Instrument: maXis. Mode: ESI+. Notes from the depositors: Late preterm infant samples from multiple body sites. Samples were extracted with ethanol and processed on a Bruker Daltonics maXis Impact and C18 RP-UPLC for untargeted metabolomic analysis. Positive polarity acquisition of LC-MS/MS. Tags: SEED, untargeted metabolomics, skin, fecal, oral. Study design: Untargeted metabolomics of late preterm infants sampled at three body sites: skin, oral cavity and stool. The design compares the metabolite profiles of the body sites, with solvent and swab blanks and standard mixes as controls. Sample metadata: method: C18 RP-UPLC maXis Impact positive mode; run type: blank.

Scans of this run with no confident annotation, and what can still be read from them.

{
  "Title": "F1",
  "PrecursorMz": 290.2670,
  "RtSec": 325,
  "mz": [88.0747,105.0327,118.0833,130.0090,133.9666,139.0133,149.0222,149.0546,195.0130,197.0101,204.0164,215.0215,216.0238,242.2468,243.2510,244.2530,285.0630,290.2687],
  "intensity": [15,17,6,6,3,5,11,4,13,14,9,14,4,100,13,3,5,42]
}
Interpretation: Likely formula C16H35NO3 ([M+H]+, ion C16H36NO3+). A better scan would help confirm this. Confidence 0.74.
Chance of each structure for C16H35NO3 [M+H]+: N,N-bis(2-hydroxyethyl)dodecan-1-amine oxide, CCCCCCCCCCCC[N+]([O-])(CCO)CCO, p=0.38; other, p=0.62
Annotated peaks: m/z 88.0747 C4H10NO+; m/z 242.2468 C15H32NO+ (loss of CH4O2); m/z 290.2687 C16H36NO3+ precursor

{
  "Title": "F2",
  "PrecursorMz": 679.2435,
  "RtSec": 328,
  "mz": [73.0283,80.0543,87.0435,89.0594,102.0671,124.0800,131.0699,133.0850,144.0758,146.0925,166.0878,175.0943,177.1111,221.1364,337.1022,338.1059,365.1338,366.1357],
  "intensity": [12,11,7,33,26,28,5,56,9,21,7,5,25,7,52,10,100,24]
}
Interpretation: By mass alone: 89.0594 C4H9O2+, 87.0435 C4H7O2+, 73.0283 C3H5O2+.

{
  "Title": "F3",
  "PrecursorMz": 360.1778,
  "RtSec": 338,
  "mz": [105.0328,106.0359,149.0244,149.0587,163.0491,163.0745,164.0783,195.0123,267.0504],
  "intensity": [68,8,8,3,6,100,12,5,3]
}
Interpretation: [M+NH4]+ of C20H22O5; best candidate, uncertain: Di(propylene glycol) dibenzoate, CC(COCC(C)OC(=O)c1ccccc1)OC(=O)c1ccccc1. Class: Benzene and substituted derivatives. Confidence 0.62.
Chance of each structure for C20H22O5 [M+NH4]+: Di(propylene glycol) dibenzoate, CC(COCC(C)OC(=O)c1ccccc1)OC(=O)c1ccccc1, p=0.62; 2-(2-benzoyloxypropoxy)propyl benzoate, CC(COC(=O)c1ccccc1)OCC(C)OC(=O)c1ccccc1, p=0.14; 2-(1-benzoyloxypropan-2-yloxy)propyl benzoate, CC(COC(=O)c1ccccc1)OC(C)COC(=O)c1ccccc1, p=0.06; 3-(3-benzoyloxypropoxy)propyl benzoate, O=C(OCCCOCCCOC(=O)c1ccccc1)c1ccccc1, p=0.04; other, p=0.14
Annotated peaks: m/z 105.0328 C7H5O+; m/z 149.0244 C8H5O3+; m/z 163.0745 C10H11O2+ (loss of C10H15NO3)

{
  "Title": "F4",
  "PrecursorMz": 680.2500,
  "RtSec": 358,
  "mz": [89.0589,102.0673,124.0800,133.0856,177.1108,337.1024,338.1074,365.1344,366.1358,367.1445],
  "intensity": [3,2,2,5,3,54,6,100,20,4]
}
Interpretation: Formula candidates: C39H38NO10+, score 0.16.

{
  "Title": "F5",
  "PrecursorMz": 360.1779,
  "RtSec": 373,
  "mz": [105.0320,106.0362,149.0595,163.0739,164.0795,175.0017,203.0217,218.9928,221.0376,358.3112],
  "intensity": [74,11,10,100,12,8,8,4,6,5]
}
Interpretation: [M+NH4]+ of C20H22O5; best candidate, uncertain: Di(propylene glycol) dibenzoate, CC(COCC(C)OC(=O)c1ccccc1)OC(=O)c1ccccc1. Class: Benzene and substituted derivatives. Confidence 0.62.
Chance of each structure for C20H22O5 [M+NH4]+: Di(propylene glycol) dibenzoate, CC(COCC(C)OC(=O)c1ccccc1)OC(=O)c1ccccc1, p=0.62; 2-(2-benzoyloxypropoxy)propyl benzoate, CC(COC(=O)c1ccccc1)OCC(C)OC(=O)c1ccccc1, p=0.14; 2-(1-benzoyloxypropan-2-yloxy)propyl benzoate, CC(COC(=O)c1ccccc1)OC(C)COC(=O)c1ccccc1, p=0.06; 3-(3-benzoyloxypropoxy)propyl benzoate, O=C(OCCCOCCCOC(=O)c1ccccc1)c1ccccc1, p=0.04; other, p=0.14
Annotated peaks: m/z 105.0320 C7H5O+; m/z 149.0595 C9H9O2+; m/z 163.0739 C10H11O2+ (loss of C10H15NO3)

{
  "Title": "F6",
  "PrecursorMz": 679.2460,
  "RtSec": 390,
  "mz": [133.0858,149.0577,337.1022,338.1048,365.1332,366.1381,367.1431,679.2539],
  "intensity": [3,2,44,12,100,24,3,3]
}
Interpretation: Ion formula probably C38H40NaO10+. This ion alone may not settle the call. Confidence 0.53.

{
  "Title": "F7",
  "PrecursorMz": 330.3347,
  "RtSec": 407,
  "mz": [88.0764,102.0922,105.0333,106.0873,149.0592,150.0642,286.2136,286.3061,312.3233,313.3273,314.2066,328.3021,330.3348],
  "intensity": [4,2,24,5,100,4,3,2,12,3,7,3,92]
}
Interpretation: Composition C20H44NO2+; not identified further.

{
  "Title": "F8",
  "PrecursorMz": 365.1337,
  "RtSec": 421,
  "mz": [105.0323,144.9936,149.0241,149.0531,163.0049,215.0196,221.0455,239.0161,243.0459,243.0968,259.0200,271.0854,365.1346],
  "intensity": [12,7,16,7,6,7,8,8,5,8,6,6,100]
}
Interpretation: Ion formula probably C20H22NaO5+. A better scan would help confirm this.

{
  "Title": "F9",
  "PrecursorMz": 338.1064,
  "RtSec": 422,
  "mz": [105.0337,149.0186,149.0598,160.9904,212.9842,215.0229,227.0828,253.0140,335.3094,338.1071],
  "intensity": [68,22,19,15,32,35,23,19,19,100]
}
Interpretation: [M+Na]+ of C18H18O5; best candidate, uncertain: Diethylene glycol dibenzoate, O=C(OCCOCCOC(=O)c1ccccc1)c1ccccc1. What was isolated is the M+1 isotope of that ion. Confidence 0.58.

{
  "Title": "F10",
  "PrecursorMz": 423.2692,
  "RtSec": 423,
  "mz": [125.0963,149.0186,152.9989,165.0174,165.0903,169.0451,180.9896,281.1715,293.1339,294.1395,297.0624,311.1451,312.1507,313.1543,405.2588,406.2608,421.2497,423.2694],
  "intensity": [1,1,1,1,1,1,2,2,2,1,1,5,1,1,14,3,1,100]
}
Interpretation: Precursor loses H2O to 405.2588. Formula candidates: C23H39N2O3S+, score 0.31.

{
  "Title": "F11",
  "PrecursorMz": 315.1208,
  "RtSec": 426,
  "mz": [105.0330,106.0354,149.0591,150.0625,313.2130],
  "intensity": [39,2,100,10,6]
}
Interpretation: Likely Diethylene glycol dibenzoate, O=C(OCCOCCOC(=O)c1ccccc1)c1ccccc1 (C18H18O5, [M+H]+). A better scan would help confirm this. Confidence 0.82.
Chance of each structure for C18H18O5 [M+H]+: Diethylene glycol dibenzoate, O=C(OCCOCCOC(=O)c1ccccc1)c1ccccc1, p=0.82; other, p=0.18
Annotated peaks: m/z 105.0330 C7H5O+ benzoyl; m/z 149.0591 C9H9O2+ (loss of C9H10O3)

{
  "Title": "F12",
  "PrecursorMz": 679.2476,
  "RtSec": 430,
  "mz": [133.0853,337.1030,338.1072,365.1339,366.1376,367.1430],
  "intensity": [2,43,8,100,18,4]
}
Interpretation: Formula candidates: C29H43O18+, score 0.39.

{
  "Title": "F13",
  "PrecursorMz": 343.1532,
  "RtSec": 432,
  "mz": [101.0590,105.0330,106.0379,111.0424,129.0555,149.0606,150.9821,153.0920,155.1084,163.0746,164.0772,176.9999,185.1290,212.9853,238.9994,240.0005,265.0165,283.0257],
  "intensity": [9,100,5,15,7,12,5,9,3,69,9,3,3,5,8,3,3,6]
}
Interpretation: Tentatively Di(propylene glycol) dibenzoate, CC(COCC(C)OC(=O)c1ccccc1)OC(=O)c1ccccc1 or a related isomer (C20H22O5, [M+H]+). Confidence 0.59.
Chance of each structure for C20H22O5 [M+H]+: Di(propylene glycol) dibenzoate, CC(COCC(C)OC(=O)c1ccccc1)OC(=O)c1ccccc1, p=0.40; 3-(2-benzoyloxypropoxy)propyl benzoate, CC(COCCCOC(=O)c1ccccc1)OC(=O)c1ccccc1, p=0.11; 3-(3-benzoyloxypropoxy)propyl benzoate, O=C(OCCCOCCCOC(=O)c1ccccc1)c1ccccc1, p=0.11; 2-(2-benzoyloxypropoxy)propyl benzoate, CC(COC(=O)c1ccccc1)OCC(C)OC(=O)c1ccccc1, p=0.10; other, p=0.28
Annotated peaks: m/z 101.0590 C5H9O2+; m/z 105.0330 C7H5O+; m/z 111.0424 C6H7O2+; m/z 129.0555 C6H9O3+; m/z 149.0606 C9H9O2+ (loss of C11H14O3); m/z 153.0920 C9H13O2+ (loss of C11H10O3); m/z 163.0746 C10H11O2+ (loss of C10H12O3)

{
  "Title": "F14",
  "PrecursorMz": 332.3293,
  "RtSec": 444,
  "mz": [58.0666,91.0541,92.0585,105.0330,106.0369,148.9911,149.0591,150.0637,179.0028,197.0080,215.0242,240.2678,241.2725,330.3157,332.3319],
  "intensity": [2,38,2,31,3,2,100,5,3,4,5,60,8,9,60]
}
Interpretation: Composition C23H42N+; not identified further.

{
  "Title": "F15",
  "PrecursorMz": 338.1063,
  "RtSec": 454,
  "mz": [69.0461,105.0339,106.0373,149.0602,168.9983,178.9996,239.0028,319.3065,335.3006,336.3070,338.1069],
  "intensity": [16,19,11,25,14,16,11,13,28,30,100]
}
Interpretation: Ion formula probably C18H18NaO5+. What was isolated is the M+1 isotope of that ion.

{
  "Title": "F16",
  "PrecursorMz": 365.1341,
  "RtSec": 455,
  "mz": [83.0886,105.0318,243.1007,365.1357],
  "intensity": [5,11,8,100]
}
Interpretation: Tentatively Di(propylene glycol) dibenzoate, CC(COCC(C)OC(=O)c1ccccc1)OC(=O)c1ccccc1 or a related isomer (C20H22O5, [M+Na]+). A better scan would help confirm this. Confidence 0.59.
Chance of each structure for C20H22O5 [M+Na]+: Di(propylene glycol) dibenzoate, CC(COCC(C)OC(=O)c1ccccc1)OC(=O)c1ccccc1, p=0.10; 3-(3-benzoyloxypropoxy)propyl benzoate, O=C(OCCCOCCCOC(=O)c1ccccc1)c1ccccc1, p=0.05; 2-(2-benzoyloxypropoxy)propyl benzoate, CC(COC(=O)c1ccccc1)OCC(C)OC(=O)c1ccccc1, p=0.04; [2-(benzoyloxymethyl)-2-(hydroxymethyl)butyl] benzoate, CCC(CO)(COC(=O)c1ccccc1)COC(=O)c1ccccc1, p=0.03; other, p=0.78
Annotated peaks: m/z 105.0318 C5H6NaO+; m/z 365.1357 C20H22NaO5+ precursor

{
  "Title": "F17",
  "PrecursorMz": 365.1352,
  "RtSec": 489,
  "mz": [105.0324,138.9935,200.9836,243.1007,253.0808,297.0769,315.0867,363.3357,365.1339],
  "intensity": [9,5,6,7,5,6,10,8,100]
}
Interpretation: Composition C20H22NaO5+; not identified further. A better scan would help confirm this.

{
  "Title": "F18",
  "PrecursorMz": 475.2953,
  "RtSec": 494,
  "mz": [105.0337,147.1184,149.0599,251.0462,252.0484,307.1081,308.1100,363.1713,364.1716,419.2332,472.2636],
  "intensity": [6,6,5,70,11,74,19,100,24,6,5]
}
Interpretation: [M+H]+ of C28H43O4P; best candidate, uncertain: bis(2,4-ditert-butylphenyl) hydrogen phosphate, CC(C)(C)c1ccc(OP(=O)(O)Oc2ccc(C(C)(C)C)cc2C(C)(C)C)c(C(C)(C)C)c1. Class: Organic phosphoric acids and derivatives. Confidence 0.57.
Chance of each structure for C28H43O4P [M+H]+: bis(2,4-ditert-butylphenyl) hydrogen phosphate, CC(C)(C)c1ccc(OP(=O)(O)Oc2ccc(C(C)(C)C)cc2C(C)(C)C)c(C(C)(C)C)c1, p=0.57; other, p=0.43
Annotated peaks: m/z 105.0337 C7H5O+; m/z 147.1184 C11H15+; m/z 251.0462 C12H12O4P+; m/z 307.1081 C16H20O4P+ (loss of C12H24); m/z 363.1713 C20H28O4P+ (loss of C8H16); m/z 419.2332 C24H36O4P+ (loss of C4H8)

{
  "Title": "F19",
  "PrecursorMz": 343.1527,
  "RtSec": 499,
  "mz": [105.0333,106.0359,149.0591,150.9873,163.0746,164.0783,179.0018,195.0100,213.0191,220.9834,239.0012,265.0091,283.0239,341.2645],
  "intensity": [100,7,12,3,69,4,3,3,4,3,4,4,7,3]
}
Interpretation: [M+H]+ of C20H22O5; best candidate, uncertain: Di(propylene glycol) dibenzoate, CC(COCC(C)OC(=O)c1ccccc1)OC(=O)c1ccccc1. Class: Benzene and substituted derivatives. Confidence 0.59.
Chance of each structure for C20H22O5 [M+H]+: Di(propylene glycol) dibenzoate, CC(COCC(C)OC(=O)c1ccccc1)OC(=O)c1ccccc1, p=0.59; 2-(2-benzoyloxypropoxy)propyl benzoate, CC(COC(=O)c1ccccc1)OCC(C)OC(=O)c1ccccc1, p=0.11; 3-(3-benzoyloxypropoxy)propyl benzoate, O=C(OCCCOCCCOC(=O)c1ccccc1)c1ccccc1, p=0.10; 2-(1-benzoyloxypropan-2-yloxy)propyl benzoate, CC(COC(=O)c1ccccc1)OC(C)COC(=O)c1ccccc1, p=0.09; other, p=0.11
Annotated peaks: m/z 105.0333 C7H5O+; m/z 149.0591 C9H9O2+ (loss of C11H14O3); m/z 163.0746 C10H11O2+ (loss of C10H12O3)

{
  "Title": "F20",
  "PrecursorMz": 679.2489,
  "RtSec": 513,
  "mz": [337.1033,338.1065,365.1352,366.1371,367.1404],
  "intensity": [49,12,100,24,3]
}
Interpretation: Formula candidates: C29H43O18+, score 0.33.

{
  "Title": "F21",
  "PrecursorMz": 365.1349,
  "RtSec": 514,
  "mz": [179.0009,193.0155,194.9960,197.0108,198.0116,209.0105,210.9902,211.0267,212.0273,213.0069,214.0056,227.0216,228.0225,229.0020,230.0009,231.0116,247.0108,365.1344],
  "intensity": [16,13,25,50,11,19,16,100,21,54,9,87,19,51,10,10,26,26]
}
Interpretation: Ion formula probably C20H22NaO5+. A better scan would help confirm this. Much of the strong signal is not assigned to this ion.

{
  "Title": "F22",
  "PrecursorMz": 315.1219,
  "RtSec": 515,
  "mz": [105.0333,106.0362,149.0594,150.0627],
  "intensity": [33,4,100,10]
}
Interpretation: Likely Diethylene glycol dibenzoate, O=C(OCCOCCOC(=O)c1ccccc1)c1ccccc1 (C18H18O5, [M+H]+). A better scan would help confirm this. Confidence 0.83.
Chance of each structure for C18H18O5 [M+H]+: Diethylene glycol dibenzoate, O=C(OCCOCCOC(=O)c1ccccc1)c1ccccc1, p=0.83; other, p=0.17
Annotated peaks: m/z 105.0333 C7H5O+ benzoyl; m/z 149.0594 C9H9O2+ (loss of C9H10O3)

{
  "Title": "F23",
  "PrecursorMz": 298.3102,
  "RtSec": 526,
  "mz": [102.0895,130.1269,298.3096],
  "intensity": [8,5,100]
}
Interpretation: Composition C19H40NO+; not identified further. A better scan would help confirm this.

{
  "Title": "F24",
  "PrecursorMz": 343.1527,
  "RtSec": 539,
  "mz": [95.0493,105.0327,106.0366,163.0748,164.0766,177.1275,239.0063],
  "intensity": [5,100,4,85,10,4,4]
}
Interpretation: [M+H]+ of C20H22O5; best candidate, uncertain: Di(propylene glycol) dibenzoate, CC(COCC(C)OC(=O)c1ccccc1)OC(=O)c1ccccc1. Class: Benzene and substituted derivatives. Confidence 0.60.
Chance of each structure for C20H22O5 [M+H]+: Di(propylene glycol) dibenzoate, CC(COCC(C)OC(=O)c1ccccc1)OC(=O)c1ccccc1, p=0.60; 2-(2-benzoyloxypropoxy)propyl benzoate, CC(COC(=O)c1ccccc1)OCC(C)OC(=O)c1ccccc1, p=0.11; 3-(3-benzoyloxypropoxy)propyl benzoate, O=C(OCCCOCCCOC(=O)c1ccccc1)c1ccccc1, p=0.10; 2-(1-benzoyloxypropan-2-yloxy)propyl benzoate, CC(COC(=O)c1ccccc1)OC(C)COC(=O)c1ccccc1, p=0.09; other, p=0.10
Annotated peaks: m/z 95.0493 C6H7O+; m/z 105.0327 C7H5O+; m/z 163.0748 C10H11O2+ (loss of C10H12O3); m/z 177.1275 C12H17O+ (loss of C8H6O4)

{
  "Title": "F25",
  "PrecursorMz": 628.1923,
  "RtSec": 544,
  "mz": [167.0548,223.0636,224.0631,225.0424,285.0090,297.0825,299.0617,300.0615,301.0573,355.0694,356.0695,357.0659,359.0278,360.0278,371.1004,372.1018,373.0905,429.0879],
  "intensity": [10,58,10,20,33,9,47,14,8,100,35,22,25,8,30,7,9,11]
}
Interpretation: Reads as siloxane background ion. Confidence 0.95.
